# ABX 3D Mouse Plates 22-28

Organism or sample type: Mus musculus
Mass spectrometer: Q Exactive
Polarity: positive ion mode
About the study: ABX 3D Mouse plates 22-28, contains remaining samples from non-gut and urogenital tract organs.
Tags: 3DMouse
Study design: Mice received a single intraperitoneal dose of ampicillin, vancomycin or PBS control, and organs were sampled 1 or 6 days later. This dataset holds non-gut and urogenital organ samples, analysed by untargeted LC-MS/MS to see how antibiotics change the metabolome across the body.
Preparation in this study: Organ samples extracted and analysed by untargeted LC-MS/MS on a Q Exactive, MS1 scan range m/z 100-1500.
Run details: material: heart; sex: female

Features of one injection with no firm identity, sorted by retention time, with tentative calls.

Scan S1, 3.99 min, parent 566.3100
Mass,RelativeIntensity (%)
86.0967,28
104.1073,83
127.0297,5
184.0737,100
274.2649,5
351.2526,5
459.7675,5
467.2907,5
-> Tentative composition C26H49NO10P+. Confidence 0.63.
Annotated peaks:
86.0967 C5H12N+
104.1073 C5H14NO+
184.0737 C5H15NO4P+
351.2526 C21H35O4+

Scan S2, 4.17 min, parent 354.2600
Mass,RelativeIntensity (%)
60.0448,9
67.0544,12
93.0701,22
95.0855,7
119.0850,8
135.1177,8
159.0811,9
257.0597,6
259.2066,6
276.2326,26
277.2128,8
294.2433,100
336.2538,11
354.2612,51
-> Fragments with one fitting formula: 119.0850 C9H11+, 95.0855 C7H11+, 93.0701 C7H9+, 67.0544 C5H7+, 60.0448 C2H6NO+. No formula scored well. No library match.

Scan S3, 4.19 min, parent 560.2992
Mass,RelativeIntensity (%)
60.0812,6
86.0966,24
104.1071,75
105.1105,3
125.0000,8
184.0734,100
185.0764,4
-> Ranked ion formulas (unconfirmed): C27H47NO9P+ 0.81. If right, neutral C27H46NO9P, [M+H]+. Under C27H47NO9P+: fragments: 184.0734 C5H15NO4P+, 125.0000 C2H6O4P+, 104.1071 C5H14NO+, 86.0966 C5H12N+, 60.0812 C3H10N+. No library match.

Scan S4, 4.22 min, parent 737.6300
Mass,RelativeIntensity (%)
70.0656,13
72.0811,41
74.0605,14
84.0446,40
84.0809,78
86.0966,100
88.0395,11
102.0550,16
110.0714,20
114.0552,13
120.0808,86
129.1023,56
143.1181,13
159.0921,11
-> Fragments with one fitting formula: 159.0921 C10H11N2+, 143.1181 C7H15N2O+, 129.1023 C6H13N2O+, 120.0808 C8H10N+, 114.0552 C5H8NO2+, 110.0714 C5H8N3+, 102.0550 C4H8NO2+, 88.0395 C3H6NO2+, 86.0966 C5H12N+, 84.0809 C5H10N+, 84.0446 C4H6NO+, 74.0605 C3H8NO+, 72.0811 C4H10N+, 70.0656 C4H8N+. No formula scored well. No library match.

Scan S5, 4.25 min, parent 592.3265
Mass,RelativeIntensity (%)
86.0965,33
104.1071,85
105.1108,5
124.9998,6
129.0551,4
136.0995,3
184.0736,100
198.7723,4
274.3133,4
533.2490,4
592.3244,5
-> Ion C28H51NO10P+, likely [M+H]+ of C28H50NO10P; structure open. A better scan would help confirm this. Confidence 0.75.
Chance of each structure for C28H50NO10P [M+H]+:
2-(prostaglandin H2)-glycero-3-phosphocholine, CCCCCC(O)C=CC1C2CC(OO2)C1CC=CCCCC(=O)OC(CO)COP(=O)([O-])OCC[N+](C)(C)C: 12%
2-(prostaglandin E2)-glycero-3-phosphocholine, CCCCCC(O)C=CC1C(O)CC(=O)C1CC=CCCCC(=O)OC(CO)COP(=O)([O-])OCC[N+](C)(C)C: 8%
not listed: 80%
Annotated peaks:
86.0965 C5H12N+
104.1071 C5H14NO+
124.9998 C2H6O4P+
184.0736 C5H15NO4P+
592.3244 precursor

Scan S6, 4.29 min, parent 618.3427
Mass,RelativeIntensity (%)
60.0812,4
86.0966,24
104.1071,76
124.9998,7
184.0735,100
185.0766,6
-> Ion C30H53NO10P+, likely [M+H]+ of C30H52NO10P; structure open. Confidence 0.75.
Annotated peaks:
86.0966 C5H12N+
104.1071 C5H14NO+
124.9998 C2H6O4P+
184.0735 C5H15NO4P+

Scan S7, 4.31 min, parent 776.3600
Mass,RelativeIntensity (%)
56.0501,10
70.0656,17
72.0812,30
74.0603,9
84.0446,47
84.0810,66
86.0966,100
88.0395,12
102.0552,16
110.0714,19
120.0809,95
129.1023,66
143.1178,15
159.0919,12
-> Fragments with one fitting formula: 159.0919 C10H11N2+, 143.1178 C7H15N2O+, 129.1023 C6H13N2O+, 120.0809 C8H10N+, 110.0714 C5H8N3+, 102.0552 C4H8NO2+, 88.0395 C3H6NO2+, 86.0966 C5H12N+, 84.0810 C5H10N+, 84.0446 C4H6NO+, 74.0603 C3H8NO+, 72.0812 C4H10N+, 70.0656 C4H8N+, 56.0501 C3H6N+. No formula scored well. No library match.

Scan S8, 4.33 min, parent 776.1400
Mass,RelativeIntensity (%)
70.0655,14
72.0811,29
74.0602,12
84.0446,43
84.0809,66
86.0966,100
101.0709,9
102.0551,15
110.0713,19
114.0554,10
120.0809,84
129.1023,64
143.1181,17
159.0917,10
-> Fragments with one fitting formula: 159.0917 C10H11N2+, 143.1181 C7H15N2O+, 129.1023 C6H13N2O+, 120.0809 C8H10N+, 114.0554 C5H8NO2+, 110.0713 C5H8N3+, 102.0551 C4H8NO2+, 101.0709 C4H9N2O+, 86.0966 C5H12N+, 84.0809 C5H10N+, 84.0446 C4H6NO+, 74.0602 C3H8NO+, 72.0811 C4H10N+, 70.0655 C4H8N+. No formula scored well. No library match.

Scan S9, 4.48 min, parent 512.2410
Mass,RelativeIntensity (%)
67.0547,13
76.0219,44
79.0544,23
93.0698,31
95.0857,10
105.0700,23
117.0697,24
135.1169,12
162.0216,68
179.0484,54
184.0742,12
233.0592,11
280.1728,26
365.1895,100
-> Fragments with one fitting formula: 135.1169 C10H15+, 117.0697 C9H9+, 105.0700 C8H9+, 95.0857 C7H11+, 93.0698 C7H9+, 79.0544 C6H7+, 67.0547 C5H7+. No formula scored well. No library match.

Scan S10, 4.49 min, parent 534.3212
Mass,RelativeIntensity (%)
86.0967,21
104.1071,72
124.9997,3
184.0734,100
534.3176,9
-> Probably PC 18:2, C26H48NO8P, as [M+H]+. Confidence 0.88.
Annotated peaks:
86.0967 C5H12N+
104.1071 C5H14NO+
184.0734 C5H15NO4P+
534.3176 precursor

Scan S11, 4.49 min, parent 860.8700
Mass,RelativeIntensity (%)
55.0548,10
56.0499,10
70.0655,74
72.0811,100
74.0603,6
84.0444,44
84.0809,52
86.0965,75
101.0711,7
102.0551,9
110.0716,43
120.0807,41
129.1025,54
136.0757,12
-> Fragments with one fitting formula: 136.0757 C8H10NO+, 129.1025 C6H13N2O+, 120.0807 C8H10N+, 110.0716 C5H8N3+, 102.0551 C4H8NO2+, 101.0711 C4H9N2O+, 86.0965 C5H12N+, 84.0809 C5H10N+, 84.0444 C4H6NO+, 74.0603 C3H8NO+, 72.0811 C4H10N+, 70.0655 C4H8N+, 56.0499 C3H6N+, 55.0548 C4H7+. No formula scored well. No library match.

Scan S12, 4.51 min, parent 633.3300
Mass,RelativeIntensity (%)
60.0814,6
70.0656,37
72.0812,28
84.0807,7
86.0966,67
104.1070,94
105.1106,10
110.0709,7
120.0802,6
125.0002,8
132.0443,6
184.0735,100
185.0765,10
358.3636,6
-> Fragments with one fitting formula: 120.0802 C8H10N+, 110.0709 C5H8N3+, 104.1070 C5H14NO+, 86.0966 C5H12N+, 84.0807 C5H10N+, 72.0812 C4H10N+, 70.0656 C4H8N+, 60.0814 C3H10N+. No formula scored well. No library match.

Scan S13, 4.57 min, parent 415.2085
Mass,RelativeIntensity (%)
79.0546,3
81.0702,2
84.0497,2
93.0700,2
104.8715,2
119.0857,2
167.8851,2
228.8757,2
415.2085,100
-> Tentative composition C22H32NaO6+. Confidence 0.82.
Chance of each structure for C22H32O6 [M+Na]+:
Blinin, CC(=O)OCC12CCC(C)C(C)(CCC3=CC(=O)OC3)C1CC(O)C=C2CO: 11%
CC(=O)OCC(=CC(=O)O)CCC1C(C(=O)O)C=CC2C(C)(C)CCCC12C: 3%
not listed: 86%
Annotated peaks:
79.0546 C6H7+
81.0702 C6H9+
93.0700 C7H9+
119.0857 C9H11+
415.2085 precursor

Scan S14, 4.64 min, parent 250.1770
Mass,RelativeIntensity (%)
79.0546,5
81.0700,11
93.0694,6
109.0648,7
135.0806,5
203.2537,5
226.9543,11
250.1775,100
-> Ion C13H25NNaO2+, likely [M+Na]+ of C13H25NO2; structure open. Another ion of the same compound would help confirm this. Confidence 0.76.
Annotated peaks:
79.0546 C6H7+ (loss of C7H18NNaO2)
81.0700 C6H9+ (loss of C7H16NNaO2)
93.0694 C7H9+ (loss of C6H16NNaO2)
109.0648 C7H9O+ (loss of C6H16NNaO)
135.0806 C9H11O+ (loss of C4H14NNaO)
250.1775 precursor

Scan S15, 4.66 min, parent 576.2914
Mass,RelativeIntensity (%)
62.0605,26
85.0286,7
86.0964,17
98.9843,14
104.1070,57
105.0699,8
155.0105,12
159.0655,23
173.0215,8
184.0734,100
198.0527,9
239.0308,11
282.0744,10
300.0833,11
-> Fragments with one fitting formula: 159.0655 C7H11O4+, 105.0699 C8H9+, 104.1070 C5H14NO+, 86.0964 C5H12N+, 85.0286 C4H5O2+, 62.0605 C2H8NO+. Ranked ion formulas (unconfirmed): C27H47NO10P+ 0.21. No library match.

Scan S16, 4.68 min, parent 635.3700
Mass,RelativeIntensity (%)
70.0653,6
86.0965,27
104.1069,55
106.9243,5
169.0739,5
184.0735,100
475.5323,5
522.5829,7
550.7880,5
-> Fragments with one fitting formula: 104.1069 C5H14NO+, 86.0965 C5H12N+, 70.0653 C4H8N+. No formula scored well. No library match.

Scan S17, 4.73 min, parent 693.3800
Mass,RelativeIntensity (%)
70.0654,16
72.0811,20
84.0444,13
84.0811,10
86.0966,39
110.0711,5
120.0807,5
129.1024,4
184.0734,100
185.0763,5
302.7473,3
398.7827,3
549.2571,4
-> Fragments with one fitting formula: 86.0966 C5H12N+, 84.0811 C5H10N+, 84.0444 C4H6NO+, 72.0811 C4H10N+, 70.0654 C4H8N+. No formula scored well. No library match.

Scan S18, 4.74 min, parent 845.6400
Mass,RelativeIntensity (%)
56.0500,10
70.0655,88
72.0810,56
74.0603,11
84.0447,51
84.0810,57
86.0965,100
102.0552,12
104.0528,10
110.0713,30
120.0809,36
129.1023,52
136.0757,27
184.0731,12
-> Fragments with one fitting formula: 136.0757 C8H10NO+, 129.1023 C6H13N2O+, 120.0809 C8H10N+, 110.0713 C5H8N3+, 102.0552 C4H8NO2+, 86.0965 C5H12N+, 84.0810 C5H10N+, 84.0447 C4H6NO+, 74.0603 C3H8NO+, 72.0810 C4H10N+, 70.0655 C4H8N+, 56.0500 C3H6N+. No formula scored well. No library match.

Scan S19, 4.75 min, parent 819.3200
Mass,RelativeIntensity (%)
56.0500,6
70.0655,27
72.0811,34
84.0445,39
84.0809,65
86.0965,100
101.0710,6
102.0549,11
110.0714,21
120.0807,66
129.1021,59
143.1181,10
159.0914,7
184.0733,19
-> Fragments with one fitting formula: 159.0914 C10H11N2+, 143.1181 C7H15N2O+, 129.1021 C6H13N2O+, 120.0807 C8H10N+, 110.0714 C5H8N3+, 102.0549 C4H8NO2+, 101.0710 C4H9N2O+, 86.0965 C5H12N+, 84.0809 C5H10N+, 84.0445 C4H6NO+, 72.0811 C4H10N+, 70.0655 C4H8N+, 56.0500 C3H6N+. No formula scored well. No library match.

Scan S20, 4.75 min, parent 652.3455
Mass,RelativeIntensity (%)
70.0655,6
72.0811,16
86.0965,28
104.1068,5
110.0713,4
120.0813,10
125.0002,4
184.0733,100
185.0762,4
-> Fragments with one fitting formula: 120.0813 C8H10N+, 86.0965 C5H12N+, 72.0811 C4H10N+, 70.0655 C4H8N+. No formula scored well. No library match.

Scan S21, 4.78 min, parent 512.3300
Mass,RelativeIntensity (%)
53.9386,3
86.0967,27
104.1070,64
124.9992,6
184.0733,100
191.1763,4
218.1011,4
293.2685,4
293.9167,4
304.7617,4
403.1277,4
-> Fragments with one fitting formula: 104.1070 C5H14NO+, 86.0967 C5H12N+. No formula scored well. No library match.

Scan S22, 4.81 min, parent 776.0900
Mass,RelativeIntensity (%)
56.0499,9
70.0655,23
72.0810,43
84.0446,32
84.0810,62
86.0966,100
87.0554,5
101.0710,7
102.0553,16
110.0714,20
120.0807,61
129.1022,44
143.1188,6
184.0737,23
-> Fragments with one fitting formula: 129.1022 C6H13N2O+, 120.0807 C8H10N+, 110.0714 C5H8N3+, 102.0553 C4H8NO2+, 101.0710 C4H9N2O+, 87.0554 C3H7N2O+, 86.0966 C5H12N+, 84.0810 C5H10N+, 84.0446 C4H6NO+, 72.0810 C4H10N+, 70.0655 C4H8N+, 56.0499 C3H6N+. No formula scored well. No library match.

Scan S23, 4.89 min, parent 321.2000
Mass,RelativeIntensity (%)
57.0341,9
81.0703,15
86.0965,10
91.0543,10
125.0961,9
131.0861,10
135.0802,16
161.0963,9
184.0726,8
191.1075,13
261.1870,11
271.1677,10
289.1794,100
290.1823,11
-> Fragments with one fitting formula: 131.0861 C10H11+, 125.0961 C8H13O+, 91.0543 C7H7+, 86.0965 C5H12N+, 81.0703 C6H9+, 57.0341 C3H5O+. No formula scored well. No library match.

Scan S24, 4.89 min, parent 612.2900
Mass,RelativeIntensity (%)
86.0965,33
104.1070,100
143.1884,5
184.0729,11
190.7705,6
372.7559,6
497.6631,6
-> Tentative composition C28H48NNaO10P+. Confidence 0.66.
Annotated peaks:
86.0965 C5H12N+
104.1070 C5H14NO+

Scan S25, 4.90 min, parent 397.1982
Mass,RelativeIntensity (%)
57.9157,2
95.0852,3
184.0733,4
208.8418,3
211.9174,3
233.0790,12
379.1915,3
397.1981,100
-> Ranked ion formulas (unconfirmed): C17H34O8P+ 0.74; C22H30NaO5+ 0.23. If right, neutral C17H33O8P, [M+H]+. Under C17H34O8P+: assigned ions: 233.0790 C6H18O7P+, 95.0852 C7H11+. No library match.

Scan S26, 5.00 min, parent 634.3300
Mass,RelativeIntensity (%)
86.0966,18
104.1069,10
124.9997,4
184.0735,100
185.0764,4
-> Fragments with one fitting formula: 104.1069 C5H14NO+, 86.0966 C5H12N+. No formula scored well. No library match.

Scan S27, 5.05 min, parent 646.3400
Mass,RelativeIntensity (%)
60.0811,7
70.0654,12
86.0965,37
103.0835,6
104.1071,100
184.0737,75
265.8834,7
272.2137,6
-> Fragments with one fitting formula: 104.1071 C5H14NO+, 86.0965 C5H12N+, 70.0654 C4H8N+, 60.0811 C3H10N+. Ranked ion formulas (unconfirmed): C29H53NNaO13+ 0.28. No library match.

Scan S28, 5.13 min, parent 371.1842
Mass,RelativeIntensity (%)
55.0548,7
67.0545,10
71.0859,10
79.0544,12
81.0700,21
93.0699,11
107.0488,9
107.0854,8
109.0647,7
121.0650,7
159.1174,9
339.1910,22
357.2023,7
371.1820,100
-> Fragments with one fitting formula: 159.1174 C12H15+, 121.0650 C8H9O+, 109.0647 C7H9O+, 107.0854 C8H11+, 93.0699 C7H9+, 81.0700 C6H9+, 79.0544 C6H7+, 71.0859 C5H11+, 67.0545 C5H7+, 55.0548 C4H7+. No formula scored well. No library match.

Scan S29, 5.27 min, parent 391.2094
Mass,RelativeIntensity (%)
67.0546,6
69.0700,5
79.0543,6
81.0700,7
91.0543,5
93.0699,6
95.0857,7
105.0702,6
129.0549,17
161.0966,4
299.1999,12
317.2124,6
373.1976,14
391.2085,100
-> Tentative composition C20H32NaO6+. Confidence 0.75.
Annotated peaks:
67.0546 C5H7+
69.0700 C5H9+
79.0543 C6H7+
81.0700 C6H9+
91.0543 C7H7+
93.0699 C7H9+
95.0857 C7H11+
105.0702 C8H9+
129.0549 C6H9O3+
161.0966 C11H13O+
299.1999 C20H27O2+ (loss of H5NaO4)
317.2124 C20H29O3+ (loss of H3NaO3)
373.1976 C20H30NaO5+ (loss of H2O)
391.2085 precursor
